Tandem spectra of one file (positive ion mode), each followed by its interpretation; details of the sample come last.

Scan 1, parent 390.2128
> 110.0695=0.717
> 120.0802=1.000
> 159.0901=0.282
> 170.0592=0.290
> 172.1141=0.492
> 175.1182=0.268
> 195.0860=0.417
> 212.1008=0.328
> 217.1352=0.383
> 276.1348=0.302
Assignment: Small ions: 159.0901 C10H11N2+, 120.0802 C8H10N+. Commonly read as 159.0901 (tryptophan immonium), 120.0802 (phenylalanine immonium), though other structures fit. Observed at 3.4 min.

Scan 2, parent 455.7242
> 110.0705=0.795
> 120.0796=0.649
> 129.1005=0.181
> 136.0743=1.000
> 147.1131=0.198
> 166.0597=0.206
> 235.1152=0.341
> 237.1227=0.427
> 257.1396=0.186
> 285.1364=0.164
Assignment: Small ions: 120.0796 C8H10N+. Commonly read as 120.0796 (phenylalanine immonium), though other structures fit. Observed at 3.4 min.

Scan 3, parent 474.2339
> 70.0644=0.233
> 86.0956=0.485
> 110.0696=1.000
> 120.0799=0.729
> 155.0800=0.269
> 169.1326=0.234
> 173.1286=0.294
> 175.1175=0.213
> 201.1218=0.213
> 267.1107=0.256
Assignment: Small ions: 120.0799 C8H10N+, 86.0956 C5H12N+, 70.0644 C4H8N+. Commonly read as 120.0799 (phenylalanine immonium), 86.0956 (leucine or isoleucine immonium), 70.0644 (proline immonium), though other structures fit. Observed at 3.4 min.

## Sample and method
Sample origin: Mus musculus
Mass spectrometer: maXis
Study design: Fecal metabolomics of mice in a study of how CRTAM modulation affects the balance between gut microbiota and the mucosal immune system, at baseline and during enteric Salmonella infection. Fecal samples were collected from individual mice at several days around infection, alongside extraction blanks.
Sample metadata: method: C18 reverse phase, positive ESI, Bruker maXis Impact; material: feces; health: unhealthy (Salmonella infected); treatment: Salmonella infection; time: day 15; extract: 50% methanol; sex: female
Dataset: SEED - Mouse Fecal Samples
Keywords: mouse, fecal, CMI, SEED
